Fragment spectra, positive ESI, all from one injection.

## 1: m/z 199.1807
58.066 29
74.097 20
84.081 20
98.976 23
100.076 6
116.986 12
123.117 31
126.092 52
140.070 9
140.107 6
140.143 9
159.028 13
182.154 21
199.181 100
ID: C11H23N2O+; most likely C11H22N2O as [M+H]+. No structure assigned. Estimated probability 0.83. RT 1.8 min.
Ranked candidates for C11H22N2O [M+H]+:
  N-(2,2,6,6-tetramethylpiperidin-4-yl)acetamide, CC(=O)NC1CC(C)(C)NC(C)(C)C1 (41%)
  not listed (59%)
Peaks:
  58.066 C3H8N+
  74.097 C4H12N+
  84.081 C5H10N+
  100.076 C5H10NO+ (loss of C6H13N)
  123.117 C9H15+ (loss of C2H8N2O)
  126.092 C7H12NO+ (loss of C4H11N)
  140.107 C8H14NO+ (loss of C3H9N)
  140.143 C9H18N+ (loss of C2H5NO)
  182.154 C11H20NO+ (loss of NH3)
  199.181 C11H23N2O+ (precursor)

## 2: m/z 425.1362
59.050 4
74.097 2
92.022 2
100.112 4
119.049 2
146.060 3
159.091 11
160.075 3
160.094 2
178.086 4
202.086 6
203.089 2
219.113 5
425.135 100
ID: Small ions: 100.112 C6H14N+, 74.097 C4H12N+. RT 1.9 min.

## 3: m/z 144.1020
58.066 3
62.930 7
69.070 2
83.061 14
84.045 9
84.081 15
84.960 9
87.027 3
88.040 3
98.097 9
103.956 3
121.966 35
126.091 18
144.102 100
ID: Composition C7H14NO2+; not identified further. RT 1.8 min.

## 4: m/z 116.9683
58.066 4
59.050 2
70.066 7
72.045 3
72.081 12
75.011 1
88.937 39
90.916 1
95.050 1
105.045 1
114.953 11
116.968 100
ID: Likely inorganic or metal-containing ion. Estimated probability 0.80. RT 1.9 min.

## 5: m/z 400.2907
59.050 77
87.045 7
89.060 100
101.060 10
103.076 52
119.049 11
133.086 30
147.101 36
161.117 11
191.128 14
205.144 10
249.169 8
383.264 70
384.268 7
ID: C18H42NO8+; most likely C18H38O8 as [M+NH4]+. No structure assigned. Estimated probability 0.81. RT 1.8 min.
Peaks:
  59.050 C3H7O+
  87.045 C4H7O2+
  89.060 C4H9O2+
  101.060 C5H9O2+
  103.076 C5H11O2+
  119.049 C8H7O+
  133.086 C6H13O3+
  147.101 C7H15O3+
  161.117 C8H17O3+
  191.128 C9H19O4+
  205.144 C10H21O4+

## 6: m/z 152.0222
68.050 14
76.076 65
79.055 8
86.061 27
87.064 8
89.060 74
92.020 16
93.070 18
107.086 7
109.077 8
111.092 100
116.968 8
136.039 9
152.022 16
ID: Small ions: 89.060 C4H9O2+. Often a marker: 89.060 (polyethylene glycol unit); isomers are possible. RT 1.8 min.

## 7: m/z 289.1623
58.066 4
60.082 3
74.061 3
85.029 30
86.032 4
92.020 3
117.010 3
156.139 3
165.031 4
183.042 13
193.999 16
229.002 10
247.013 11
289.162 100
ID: Tentative composition C12H26NaO6+. This ion alone may not settle the call. RT 1.8 min.

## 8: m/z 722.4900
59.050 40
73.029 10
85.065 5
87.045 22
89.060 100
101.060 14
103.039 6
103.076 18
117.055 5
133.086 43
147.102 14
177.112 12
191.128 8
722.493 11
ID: Small ions: 147.102 C7H15O3+, 133.086 C6H13O3+, 117.055 C5H9O3+, 103.076 C5H11O2+, 103.039 C4H7O3+, 101.060 C5H9O2+, 89.060 C4H9O2+, 87.045 C4H7O2+, 73.029 C3H5O2+. Often a marker: 133.086 (polyethylene glycol unit), 89.060 (polyethylene glycol unit); isomers are possible. RT 1.8 min.

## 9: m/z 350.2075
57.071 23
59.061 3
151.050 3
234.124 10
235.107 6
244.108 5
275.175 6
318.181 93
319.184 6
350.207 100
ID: C18H28N3O4+; most likely C18H27N3O4 as [M+H]+. No structure assigned. RT 1.9 min.

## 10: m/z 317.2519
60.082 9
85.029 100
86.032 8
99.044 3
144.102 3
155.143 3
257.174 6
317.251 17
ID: Tentative composition C17H34NO4+. What was isolated is the M+1 isotope of that ion. Estimated probability 0.70. RT 1.9 min.

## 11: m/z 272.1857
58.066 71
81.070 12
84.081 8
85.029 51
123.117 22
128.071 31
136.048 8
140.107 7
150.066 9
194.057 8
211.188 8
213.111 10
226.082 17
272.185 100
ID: C14H26NO4+; most likely C14H25NO4 as [M+H]+. No structure assigned. Estimated probability 0.84. RT 1.8 min.
Ranked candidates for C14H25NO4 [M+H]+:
  CC1(C)CC(OC(=O)CCCC(=O)O)CC(C)(C)N1 (44%)
  COC(=O)CCC(=O)OC1CC(C)(C)NC(C)(C)C1 (16%)
  CC(CC(=O)OC1CC(C)(C)NC(C)(C)C1)C(=O)O (6%)
  not listed (34%)
Peaks:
  58.066 C3H8N+
  81.070 C6H9+
  84.081 C5H10N+
  85.029 C4H5O2+
  123.117 C9H15+
  128.071 C6H10NO2+
  140.107 C8H14NO+
  272.185 C14H26NO4+ (precursor)

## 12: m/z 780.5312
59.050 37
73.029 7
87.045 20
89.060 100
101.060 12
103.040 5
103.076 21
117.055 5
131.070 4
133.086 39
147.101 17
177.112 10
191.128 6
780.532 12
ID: Tentative composition C36H78NO16+. Estimated probability 0.65. RT 1.8 min.
Peaks:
  59.050 C3H7O+
  73.029 C3H5O2+
  87.045 C4H7O2+
  89.060 C4H9O2+
  101.060 C5H9O2+
  103.040 C4H7O3+
  103.076 C5H11O2+
  117.055 C5H9O3+
  131.070 C6H11O3+
  133.086 C6H13O3+
  147.101 C7H15O3+
  177.112 C8H17O4+
  191.128 C9H19O4+
  780.532 C36H78NO16+ (precursor)

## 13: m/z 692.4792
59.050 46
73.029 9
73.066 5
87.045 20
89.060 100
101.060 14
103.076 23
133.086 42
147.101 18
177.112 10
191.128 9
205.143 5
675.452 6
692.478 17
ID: Tentative composition C32H70NO14+. Estimated probability 0.67. RT 1.8 min.
Ranked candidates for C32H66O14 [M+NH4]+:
  CC(CO)OCC(C)OCC(C)OCC(C)OCC(C)OCC(C)OCCOCCOCCOCCOCCOCCOCCO (in silico) (10%)
  not listed (90%)
Peaks:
  59.050 C3H7O+
  73.029 C3H5O2+
  73.066 C4H9O+
  87.045 C4H7O2+
  89.060 C4H9O2+
  101.060 C5H9O2+
  103.076 C5H11O2+
  133.086 C6H13O3+
  147.101 C7H15O3+
  177.112 C8H17O4+
  191.128 C9H19O4+
  205.143 C10H21O4+
  692.478 C32H70NO14+ (precursor)

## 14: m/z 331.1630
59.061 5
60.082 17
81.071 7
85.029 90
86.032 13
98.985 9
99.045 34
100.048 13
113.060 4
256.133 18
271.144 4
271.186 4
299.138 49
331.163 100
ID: Neutral losses: CH4O to 299.138, C2H5NO2 to 256.133. Small ions: 99.045 C5H7O2+, 85.029 C4H5O2+, 81.071 C6H9+. Often a marker: 85.029 (the acylcarnitine marker); isomers are possible. RT 1.9 min.

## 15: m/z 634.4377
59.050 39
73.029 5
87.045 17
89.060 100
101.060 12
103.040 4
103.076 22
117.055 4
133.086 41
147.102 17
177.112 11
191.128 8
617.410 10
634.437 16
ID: C29H64NO13+; most likely C29H60O13 as [M+NH4]+. No structure assigned. Estimated probability 0.88. RT 1.8 min.
Ranked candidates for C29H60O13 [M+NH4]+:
  CCCCOCCOCCOCCOCCOCCOCCOCCOCCOCCOCCOCCOCCOC (14%)
  not listed (86%)
Peaks:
  59.050 C3H7O+
  73.029 C3H5O2+
  87.045 C4H7O2+
  89.060 C4H9O2+
  101.060 C5H9O2+
  103.040 C4H7O3+
  103.076 C5H11O2+
  133.086 C6H13O3+
  147.102 C7H15O3+
  177.112 C8H17O4+
  191.128 C9H19O4+
  634.437 C29H64NO13+ (precursor)

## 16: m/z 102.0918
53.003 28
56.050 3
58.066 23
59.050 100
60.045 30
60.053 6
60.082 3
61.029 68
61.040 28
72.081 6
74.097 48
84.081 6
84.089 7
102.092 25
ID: Tentative composition C5H12NO+. Estimated probability 0.90. RT 1.9 min.
Peaks:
  58.066 C3H8N+ (loss of C2H4O)
  59.050 C3H7O+ (loss of C2H5N)
  60.045 C2H6NO+ (loss of C3H6)
  72.081 C4H10N+ (loss of CH2O)
  74.097 C4H12N+ (loss of CO)
  84.081 C5H10N+ (loss of H2O)
  102.092 C5H12NO+ (precursor)

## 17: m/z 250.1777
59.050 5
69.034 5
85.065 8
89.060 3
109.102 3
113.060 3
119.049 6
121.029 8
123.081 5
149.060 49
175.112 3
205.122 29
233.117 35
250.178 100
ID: Composition C13H25NNaO2+; not identified further. This ion alone may not settle the call. Much of the strong signal is not assigned to this ion. RT 1.9 min.

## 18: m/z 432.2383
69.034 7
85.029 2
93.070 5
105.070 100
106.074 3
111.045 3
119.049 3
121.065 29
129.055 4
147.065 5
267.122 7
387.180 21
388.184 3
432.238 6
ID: Tentative composition C24H34NO6+. Estimated probability 0.85. RT 1.9 min.
Peaks:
  69.034 C4H5O+
  93.070 C7H9+
  105.070 C8H9+
  121.065 C8H9O+
  147.065 C6H11O4+
  432.238 C24H34NO6+ (precursor)

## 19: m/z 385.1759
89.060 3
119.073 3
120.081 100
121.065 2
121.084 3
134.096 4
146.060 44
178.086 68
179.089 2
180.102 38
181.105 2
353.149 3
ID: Tentatively COC(=O)NC(Cc1ccccc1)C(=O)NC(Cc1ccccc1)C(=O)OC or a related isomer (C21H24N2O5, [M+H]+). Estimated probability 0.52. RT 1.9 min.
Ranked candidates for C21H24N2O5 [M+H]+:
  COC(=O)NC(Cc1ccccc1)C(=O)NC(Cc1ccccc1)C(=O)OC (33%)
  COC(=O)C(Cc1ccccc1)NC(=O)NC(Cc1ccccc1)C(=O)OC (4%)
  not listed (63%)
Peaks:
  120.081 C8H10N+
  134.096 C9H12N+
  146.060 C9H8NO+
  178.086 C10H12NO2+
  180.102 C10H14NO2+

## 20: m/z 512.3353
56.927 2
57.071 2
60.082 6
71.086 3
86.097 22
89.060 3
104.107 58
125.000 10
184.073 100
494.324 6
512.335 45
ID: A weak lead: LPC 16:0;O, C24H50NO8P, [M+H]+. Estimated probability 0.98. RT 1.9 min.
Peaks:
  60.082 C3H10N+
  86.097 C5H12N+
  104.107 C5H14NO+
  125.000 C2H6O4P+
  184.073 C5H15NO4P+
  512.335 C24H51NO8P+ (precursor)

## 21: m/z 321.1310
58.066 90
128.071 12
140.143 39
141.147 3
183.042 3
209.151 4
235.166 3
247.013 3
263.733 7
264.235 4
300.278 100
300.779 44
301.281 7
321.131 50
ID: Tentative composition C12H26KO7+. This ion alone may not settle the call. Much of the strong signal is not assigned to this ion. RT 1.8 min.

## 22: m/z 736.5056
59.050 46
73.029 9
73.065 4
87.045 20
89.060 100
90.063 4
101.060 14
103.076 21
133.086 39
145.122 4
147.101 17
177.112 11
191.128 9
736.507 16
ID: Small ions: 133.086 C6H13O3+, 103.076 C5H11O2+, 101.060 C5H9O2+, 89.060 C4H9O2+, 87.045 C4H7O2+, 73.029 C3H5O2+. Often a marker: 133.086 (polyethylene glycol unit), 89.060 (polyethylene glycol unit); isomers are possible. RT 1.8 min.

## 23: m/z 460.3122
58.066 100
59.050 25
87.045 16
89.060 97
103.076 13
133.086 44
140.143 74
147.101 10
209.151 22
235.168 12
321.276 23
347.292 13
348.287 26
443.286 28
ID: Tentative composition C20H46NO10+. The call may need more than this one scan. Estimated probability 0.65. RT 1.8 min.
Peaks:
  59.050 C3H7O+
  87.045 C4H7O2+
  89.060 C4H9O2+
  103.076 C5H11O2+
  133.086 C6H13O3+
  147.101 C7H15O3+
  443.286 C20H43O10+ (loss of NH3)

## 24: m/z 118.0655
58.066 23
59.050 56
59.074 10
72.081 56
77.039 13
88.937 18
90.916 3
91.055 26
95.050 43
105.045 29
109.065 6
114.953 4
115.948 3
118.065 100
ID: Tentative composition C8H8N+. May be an in-source fragment. RT 1.9 min.

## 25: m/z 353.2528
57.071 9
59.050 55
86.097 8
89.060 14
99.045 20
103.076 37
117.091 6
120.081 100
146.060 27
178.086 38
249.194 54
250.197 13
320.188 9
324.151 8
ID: Small ions: 146.060 C9H8NO+, 120.081 C8H10N+, 117.091 C6H13O2+, 103.076 C5H11O2+, 99.045 C5H7O2+, 89.060 C4H9O2+, 86.097 C5H12N+. Often a marker: 120.081 (phenylalanine immonium); isomers are possible. RT 1.9 min.

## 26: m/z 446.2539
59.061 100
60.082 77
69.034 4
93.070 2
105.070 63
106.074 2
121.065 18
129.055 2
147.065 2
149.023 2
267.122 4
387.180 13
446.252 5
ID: Small ions: 121.065 C8H9O+, 105.070 C8H9+, 60.082 C3H10N+. RT 1.9 min.

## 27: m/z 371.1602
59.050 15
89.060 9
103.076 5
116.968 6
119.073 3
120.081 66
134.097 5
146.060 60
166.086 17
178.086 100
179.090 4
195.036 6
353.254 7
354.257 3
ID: Likely COC(=O)NC(Cc1ccccc1)C(=O)NC(Cc1ccccc1)C(=O)O or a close isomer (C20H22N2O5, [M+H]+). Likely class: Carboxylic acids and derivatives. Estimated probability 0.76. RT 1.8 min.
Ranked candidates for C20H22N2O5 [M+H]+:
  COC(=O)NC(Cc1ccccc1)C(=O)NC(Cc1ccccc1)C(=O)O (76%)
  not listed (24%)
Peaks:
  59.050 C3H7O+
  103.076 C5H11O2+
  120.081 C8H10N+
  134.097 C9H12N+
  146.060 C9H8NO+
  166.086 C9H12NO2+
  178.086 C10H12NO2+

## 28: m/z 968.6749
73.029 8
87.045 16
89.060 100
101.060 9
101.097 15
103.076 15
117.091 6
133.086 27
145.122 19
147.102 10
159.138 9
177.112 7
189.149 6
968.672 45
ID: Tentative composition C46H98NO19+. Estimated probability 0.61. RT 1.9 min.
Peaks:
  73.029 C3H5O2+
  87.045 C4H7O2+
  89.060 C4H9O2+
  101.060 C5H9O2+
  101.097 C6H13O+
  103.076 C5H11O2+
  117.091 C6H13O2+
  133.086 C6H13O3+
  145.122 C8H17O2+
  147.102 C7H15O3+
  159.138 C9H19O2+
  177.112 C8H17O4+
  189.149 C10H21O3+
  968.672 C46H98NO19+ (precursor)

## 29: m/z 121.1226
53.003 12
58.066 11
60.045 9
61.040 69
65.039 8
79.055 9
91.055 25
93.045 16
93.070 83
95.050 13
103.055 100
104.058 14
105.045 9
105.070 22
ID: Unassigned. RT 1.8 min.

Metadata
Organism: Homo sapiens
Instrument: Q-Exactive MS
Study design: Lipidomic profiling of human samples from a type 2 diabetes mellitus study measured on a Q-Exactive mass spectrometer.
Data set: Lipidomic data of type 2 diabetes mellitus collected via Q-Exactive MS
Keywords: metabolomics
